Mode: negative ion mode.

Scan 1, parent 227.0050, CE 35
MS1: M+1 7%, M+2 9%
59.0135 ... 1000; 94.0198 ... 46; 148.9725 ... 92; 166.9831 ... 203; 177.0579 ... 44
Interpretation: Precursor loses C2H4O2 to 166.9831. No confident formula. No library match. Retention time: 17.8 min.

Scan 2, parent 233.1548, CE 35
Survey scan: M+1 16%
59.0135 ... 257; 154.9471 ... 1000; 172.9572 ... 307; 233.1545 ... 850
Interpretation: Tentative composition C15H21O2-. A better scan would help confirm this. Much of the strong signal is not assigned to this ion. Retention time: 17.7 min.

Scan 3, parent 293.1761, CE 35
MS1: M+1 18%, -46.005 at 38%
50.9396 ... 184; 51.9132 ... 176; 69.9758 ... 197; 116.8413 ... 203; 165.0039 ... 200; 205.1243 ... 220; 220.1464 ... 607 = C14H20O2-•; 221.1545 ... 1000 = C14H21O2-; 236.1051 ... 421 = C13H16O4-•
Interpretation: The ion is C17H25O4-. A better scan would help confirm this. Confidence 0.98. Retention time: 17.7 min.

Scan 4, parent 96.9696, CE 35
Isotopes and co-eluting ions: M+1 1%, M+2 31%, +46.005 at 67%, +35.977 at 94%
60.9928 ... 1000 = CHO3-; 78.9587 ... 634 = CClO2-; 78.9956 ... 81; 79.9570 ... 97; 89.0929 ... 84
Interpretation: CH2ClO3-; most likely CH3ClO3 as [M-H]-. No structure assigned. A better scan would help confirm this. Confidence 0.81. Retention time: 17.8 min.
Possible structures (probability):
  chloromethanetriol, OC(O)(O)Cl as [M-H]-: 0.28
  Carbonic acid, O=C(O)O as [M+Cl]-: 0.05
  dihydroxymethyl hypochlorite, OC(O)OCl as [M-H]-: 0.03
  not listed: 0.64

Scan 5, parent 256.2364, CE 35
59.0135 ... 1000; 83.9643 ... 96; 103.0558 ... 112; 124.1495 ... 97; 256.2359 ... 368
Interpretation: C16H31O2-; most likely C16H32O2 as [M-H]-. No structure assigned. The selected precursor is its M+1 isotope peak. Confidence 0.84. Retention time: 17.7 min.

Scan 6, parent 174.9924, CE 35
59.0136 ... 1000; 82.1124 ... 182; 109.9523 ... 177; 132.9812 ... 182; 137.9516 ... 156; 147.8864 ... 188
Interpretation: Precursor loses C2H2O to 132.9812. No confident formula. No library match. Retention time: 17.7 min.

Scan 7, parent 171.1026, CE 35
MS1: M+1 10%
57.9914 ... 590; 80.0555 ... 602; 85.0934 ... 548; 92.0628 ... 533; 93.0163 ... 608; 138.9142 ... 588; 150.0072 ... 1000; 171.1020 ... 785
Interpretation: Tentative composition C9H15O3-. Much of the strong signal is not assigned to this ion. Retention time: 17.7 min.

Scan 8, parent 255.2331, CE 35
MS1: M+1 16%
59.0135 ... 1000 = C2H3O2-; 60.0168 ... 25; 72.0319 ... 27; 128.0343 ... 26; 150.8835 ... 29; 156.9905 ... 28; 159.2063 ... 24; 197.0608 ... 25; 255.2326 ... 589 = precursor
Interpretation: C16H31O2-; most likely C16H32O2 as [M-H]-. No structure assigned. A better scan would help confirm this. Confidence 0.83. Retention time: 17.7 min.
Possible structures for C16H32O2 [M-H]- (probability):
  Tetradecyl acetate, CCCCCCCCCCCCCCOC(C)=O: 0.13
  not listed: 0.87

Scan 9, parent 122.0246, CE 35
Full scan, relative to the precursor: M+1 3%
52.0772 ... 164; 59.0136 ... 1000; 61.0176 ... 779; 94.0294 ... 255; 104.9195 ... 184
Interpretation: The ion is C6H4NO2-. A better scan would help confirm this. Retention time: 17.7 min.

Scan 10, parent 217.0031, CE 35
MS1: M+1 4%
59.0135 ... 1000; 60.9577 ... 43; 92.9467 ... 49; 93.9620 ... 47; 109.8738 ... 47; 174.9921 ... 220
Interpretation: Precursor loses C2H2O to 174.9921. Tentative formulas, best first: C4H11O6P2- (63% of fragment height). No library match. Retention time: 17.7 min.

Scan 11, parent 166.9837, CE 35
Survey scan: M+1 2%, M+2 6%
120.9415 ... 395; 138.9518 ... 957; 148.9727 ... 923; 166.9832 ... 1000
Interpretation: Reads as inorganic or metal-containing ion. A better scan would help confirm this. Confidence 0.78. Retention time: 17.8 min.

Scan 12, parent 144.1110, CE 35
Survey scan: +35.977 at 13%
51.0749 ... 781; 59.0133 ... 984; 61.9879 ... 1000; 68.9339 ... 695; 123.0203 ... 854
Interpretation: Tentative composition C8H15O2-. The selected precursor is its M+1 isotope peak. Retention time: 17.7 min.

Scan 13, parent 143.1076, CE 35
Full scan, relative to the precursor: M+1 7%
59.0135 ... 1000 = C2H3O2-; 80.9164 ... 67; 85.1086 ... 44; 143.1075 ... 311 = precursor
Interpretation: C8H15O2-; most likely C8H16O2 as [M-H]-. No structure assigned. Confidence 0.73. Retention time: 17.7 min.
Possible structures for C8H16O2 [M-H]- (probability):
  Hexyl acetate, CCCCCCOC(C)=O: 0.25
  not listed: 0.75

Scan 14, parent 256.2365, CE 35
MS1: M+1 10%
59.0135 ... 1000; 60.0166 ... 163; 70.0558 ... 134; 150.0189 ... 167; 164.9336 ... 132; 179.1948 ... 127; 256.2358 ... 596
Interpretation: C16H31O2-; most likely C16H32O2 as [M-H]-. No structure assigned. Likely class: Fatty Acyls. The selected precursor is its M+1 isotope peak. Confidence 0.88. Retention time: 17.8 min.

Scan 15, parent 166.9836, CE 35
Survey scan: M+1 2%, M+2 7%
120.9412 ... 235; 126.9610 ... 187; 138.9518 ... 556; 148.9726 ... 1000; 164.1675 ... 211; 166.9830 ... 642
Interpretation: Reads as inorganic or metal-containing ion. Confidence 0.65. Retention time: 17.7 min.

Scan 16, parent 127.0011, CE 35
59.0134 ... 1000 = C2H3O2-; 63.9953 ... 244; 91.8663 ... 254; 95.9861 ... 236
Interpretation: Tentative composition C3H4NaO4-. Another ion of the same compound would help confirm this. Confidence 0.76. Retention time: 17.7 min.

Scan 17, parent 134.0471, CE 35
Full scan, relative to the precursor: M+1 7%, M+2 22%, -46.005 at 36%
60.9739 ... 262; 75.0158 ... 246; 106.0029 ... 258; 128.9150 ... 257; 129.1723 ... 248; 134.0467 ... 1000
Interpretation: Tentative composition C5H4N5-. A better scan would help confirm this. Much of the strong signal is not assigned to this ion. Retention time: 17.7 min.

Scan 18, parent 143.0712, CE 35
59.0135 ... 1000 = C2H3O2-; 75.9747 ... 29; 80.9164 ... 39; 86.0390 ... 27; 102.1160 ... 27; 138.9054 ... 35
Interpretation: C7H11O3-; most likely C7H12O3 as [M-H]-. No structure assigned. Confidence 0.70. The spectrum may be mixed. Retention time: 17.7 min.

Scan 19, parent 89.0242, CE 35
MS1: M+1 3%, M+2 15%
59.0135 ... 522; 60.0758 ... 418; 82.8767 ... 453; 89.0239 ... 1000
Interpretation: The ion is C3H5O3-. Possibly formed in the source. Retention time: 17.8 min.

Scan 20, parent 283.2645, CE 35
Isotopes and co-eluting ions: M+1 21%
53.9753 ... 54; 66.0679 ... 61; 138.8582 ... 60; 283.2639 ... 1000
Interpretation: Tentative composition C18H35O2-. A better scan would help confirm this. Retention time: 17.8 min.

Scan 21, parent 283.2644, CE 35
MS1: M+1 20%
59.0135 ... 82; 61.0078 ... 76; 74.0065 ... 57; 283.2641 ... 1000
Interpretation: C18H35O2-; most likely C18H36O2 as [M-H]-. No structure assigned. Retention time: 17.7 min.

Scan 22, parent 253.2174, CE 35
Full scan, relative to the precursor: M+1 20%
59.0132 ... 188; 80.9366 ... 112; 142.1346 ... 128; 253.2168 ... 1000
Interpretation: Tentative composition C16H29O2-. A better scan would help confirm this. Retention time: 17.7 min.

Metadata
Source: Vibrio cholerae
Mass spectrometer: Thermo Fusion Orbitrap
Study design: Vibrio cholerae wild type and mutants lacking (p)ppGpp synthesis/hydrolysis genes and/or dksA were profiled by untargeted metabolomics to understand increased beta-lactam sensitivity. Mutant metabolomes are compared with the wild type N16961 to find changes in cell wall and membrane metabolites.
Method: hilic neg
Material: bacterial cells
Strain: N16961 background
Run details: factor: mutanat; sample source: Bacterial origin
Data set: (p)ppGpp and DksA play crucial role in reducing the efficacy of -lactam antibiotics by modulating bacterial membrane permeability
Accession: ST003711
